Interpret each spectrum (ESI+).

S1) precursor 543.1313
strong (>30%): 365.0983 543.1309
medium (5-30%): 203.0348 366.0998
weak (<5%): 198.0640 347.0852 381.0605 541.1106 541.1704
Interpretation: Tentative formulas, best first: C18H27N2O17+, score 0.25. tR 16 s.

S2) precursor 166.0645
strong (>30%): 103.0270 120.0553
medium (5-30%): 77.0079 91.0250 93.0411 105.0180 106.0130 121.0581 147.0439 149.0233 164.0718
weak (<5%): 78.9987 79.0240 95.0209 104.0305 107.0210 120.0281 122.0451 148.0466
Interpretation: No annotation. tR 25 s.

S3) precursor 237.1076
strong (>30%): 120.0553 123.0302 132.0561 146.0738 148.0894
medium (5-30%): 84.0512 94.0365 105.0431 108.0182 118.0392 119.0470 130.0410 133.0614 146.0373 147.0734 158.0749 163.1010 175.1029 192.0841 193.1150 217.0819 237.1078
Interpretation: Low-mass fragments fit 120.0553 C6H6N3+, 118.0392 C6H4N3+. tR 43 s.

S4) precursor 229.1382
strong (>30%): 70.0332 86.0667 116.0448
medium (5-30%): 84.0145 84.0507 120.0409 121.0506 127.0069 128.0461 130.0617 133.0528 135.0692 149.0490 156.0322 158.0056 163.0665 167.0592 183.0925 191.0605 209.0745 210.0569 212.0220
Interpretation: Unknown. tR 43 s.

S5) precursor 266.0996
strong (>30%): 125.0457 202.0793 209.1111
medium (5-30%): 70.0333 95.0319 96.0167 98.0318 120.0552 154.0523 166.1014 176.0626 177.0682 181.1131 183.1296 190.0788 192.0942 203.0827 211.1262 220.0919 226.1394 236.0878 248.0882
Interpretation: Neutral losses: H2O to 248.0882. Low-mass fragments fit 120.0552 C6H6N3+. tR 55 s.

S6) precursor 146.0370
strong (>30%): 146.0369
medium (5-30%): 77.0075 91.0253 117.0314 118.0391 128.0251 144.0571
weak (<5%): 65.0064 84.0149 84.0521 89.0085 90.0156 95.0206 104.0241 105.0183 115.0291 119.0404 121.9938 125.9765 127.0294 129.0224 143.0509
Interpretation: Neutral losses: H2O to 128.0251. tR 61 s.

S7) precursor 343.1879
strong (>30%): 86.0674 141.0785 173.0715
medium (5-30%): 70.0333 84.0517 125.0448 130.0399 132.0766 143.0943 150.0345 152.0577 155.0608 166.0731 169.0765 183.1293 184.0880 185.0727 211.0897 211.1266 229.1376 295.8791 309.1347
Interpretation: Low-mass fragments fit 130.0399 C7H4N3+. tR 91 s.

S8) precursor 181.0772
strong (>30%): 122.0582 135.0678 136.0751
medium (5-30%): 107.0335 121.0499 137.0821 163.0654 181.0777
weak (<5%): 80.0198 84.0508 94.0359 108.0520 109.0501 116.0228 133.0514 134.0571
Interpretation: Neutral losses: H2O to 163.0654. tR 135 s.

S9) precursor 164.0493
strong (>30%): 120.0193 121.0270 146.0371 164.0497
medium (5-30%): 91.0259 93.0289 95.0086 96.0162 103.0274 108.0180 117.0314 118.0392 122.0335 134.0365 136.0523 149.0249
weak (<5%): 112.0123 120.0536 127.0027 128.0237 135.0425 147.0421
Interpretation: No confident match or formula. tR 141 s.

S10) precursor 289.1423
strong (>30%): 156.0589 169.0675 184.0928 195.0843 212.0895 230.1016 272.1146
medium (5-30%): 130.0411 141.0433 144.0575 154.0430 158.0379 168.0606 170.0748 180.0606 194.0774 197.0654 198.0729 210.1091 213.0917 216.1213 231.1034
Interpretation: Neutral losses: NH3 to 272.1146. tR 160 s.

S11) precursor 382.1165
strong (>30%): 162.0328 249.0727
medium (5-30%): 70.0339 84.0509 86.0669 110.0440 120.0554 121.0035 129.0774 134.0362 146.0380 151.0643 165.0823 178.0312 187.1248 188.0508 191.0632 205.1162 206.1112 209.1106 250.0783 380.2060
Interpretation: Low-mass fragments fit 120.0554 C6H6N3+. tR 171 s.

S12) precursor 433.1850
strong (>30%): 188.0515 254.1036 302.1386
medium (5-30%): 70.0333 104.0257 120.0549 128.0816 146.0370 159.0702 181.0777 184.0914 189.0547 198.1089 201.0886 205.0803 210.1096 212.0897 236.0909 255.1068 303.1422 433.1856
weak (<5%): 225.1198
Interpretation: Low-mass fragments fit 128.0816 C5H10N3O+, 120.0549 C6H6N3+. tR 179 s.

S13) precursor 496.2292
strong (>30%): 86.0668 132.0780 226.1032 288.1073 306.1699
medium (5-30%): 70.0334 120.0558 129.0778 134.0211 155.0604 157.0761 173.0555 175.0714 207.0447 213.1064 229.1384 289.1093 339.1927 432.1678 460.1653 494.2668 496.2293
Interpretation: Low-mass fragments fit 173.0555 C6H9N2O4+, 157.0761 C10H9N2+. tR 187 s.

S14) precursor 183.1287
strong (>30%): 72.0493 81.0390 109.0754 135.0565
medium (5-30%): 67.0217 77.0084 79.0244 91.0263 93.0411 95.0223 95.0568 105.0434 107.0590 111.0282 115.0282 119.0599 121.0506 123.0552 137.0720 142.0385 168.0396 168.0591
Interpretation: Unassigned. tR 196 s.

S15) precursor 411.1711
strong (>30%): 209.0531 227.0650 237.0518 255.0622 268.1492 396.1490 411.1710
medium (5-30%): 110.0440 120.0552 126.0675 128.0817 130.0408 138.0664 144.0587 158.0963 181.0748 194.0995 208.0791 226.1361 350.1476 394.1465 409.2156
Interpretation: Low-mass fragments fit 158.0963 C11H12N+, 128.0817 C5H10N3O+, 120.0552 C6H6N3+. tR 197 s.

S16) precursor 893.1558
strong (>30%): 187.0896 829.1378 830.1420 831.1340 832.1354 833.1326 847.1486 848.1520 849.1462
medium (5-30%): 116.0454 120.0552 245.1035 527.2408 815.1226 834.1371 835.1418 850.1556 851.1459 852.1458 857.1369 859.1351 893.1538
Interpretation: Neutral losses: C2H2O to 851.1459, CH2O2 to 847.1486, C2H4O2 to 833.1326, CH2O2 + H2O to 829.1378. Low-mass fragments fit 120.0552 C6H6N3+. tR 202 s.

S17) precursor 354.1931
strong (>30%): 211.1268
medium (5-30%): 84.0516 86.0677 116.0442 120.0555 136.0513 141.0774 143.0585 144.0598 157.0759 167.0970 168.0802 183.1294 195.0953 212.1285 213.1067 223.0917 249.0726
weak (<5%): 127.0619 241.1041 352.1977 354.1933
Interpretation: Low-mass fragments fit 157.0759 C10H9N2+, 120.0555 C6H6N3+. tR 210 s.

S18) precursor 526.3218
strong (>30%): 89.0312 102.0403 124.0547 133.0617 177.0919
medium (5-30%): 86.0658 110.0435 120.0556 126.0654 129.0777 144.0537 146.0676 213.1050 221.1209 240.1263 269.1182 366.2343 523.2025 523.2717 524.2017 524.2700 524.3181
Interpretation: Low-mass fragments fit 126.0654 C5H8N3O+, 120.0556 C6H6N3+. tR 213 s.

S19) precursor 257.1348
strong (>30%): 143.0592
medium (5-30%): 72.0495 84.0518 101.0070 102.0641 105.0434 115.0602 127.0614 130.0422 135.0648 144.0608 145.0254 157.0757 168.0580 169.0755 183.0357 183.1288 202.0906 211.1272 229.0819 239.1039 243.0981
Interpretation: Unassigned. tR 215 s.

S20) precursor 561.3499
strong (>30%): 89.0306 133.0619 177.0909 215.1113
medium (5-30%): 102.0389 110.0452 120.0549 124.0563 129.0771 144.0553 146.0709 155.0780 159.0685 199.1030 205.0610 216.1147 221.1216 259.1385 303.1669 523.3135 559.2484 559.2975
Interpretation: Low-mass fragments fit 146.0709 C8H8N3+, 144.0553 C8H6N3+, 120.0549 C6H6N3+. tR 215 s.

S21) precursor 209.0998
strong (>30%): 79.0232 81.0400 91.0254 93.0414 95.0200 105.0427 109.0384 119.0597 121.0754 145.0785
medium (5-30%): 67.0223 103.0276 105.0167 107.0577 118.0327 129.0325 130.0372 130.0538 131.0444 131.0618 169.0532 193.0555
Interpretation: No annotation. tR 218 s.

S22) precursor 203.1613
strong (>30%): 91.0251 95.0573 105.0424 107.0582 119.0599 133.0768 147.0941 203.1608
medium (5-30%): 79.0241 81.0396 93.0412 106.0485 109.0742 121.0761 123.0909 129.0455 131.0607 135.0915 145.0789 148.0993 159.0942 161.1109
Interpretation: No confident match or formula. tR 227 s.

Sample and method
Species: Amycolatopsis sp. AA4
Instrument: impact HD
Strain: AA4
Genome: CP024894
Medium: ISP2 agar
Time: 4 days
Method: C18 reversed phase, positive ESI, Q-TOF (impact HD)
Extract: 50% methanol in water
Dataset: Amycolatopsis sp AA4 - small dataset
Keywords: Amycolatopsis, Actinobacteria
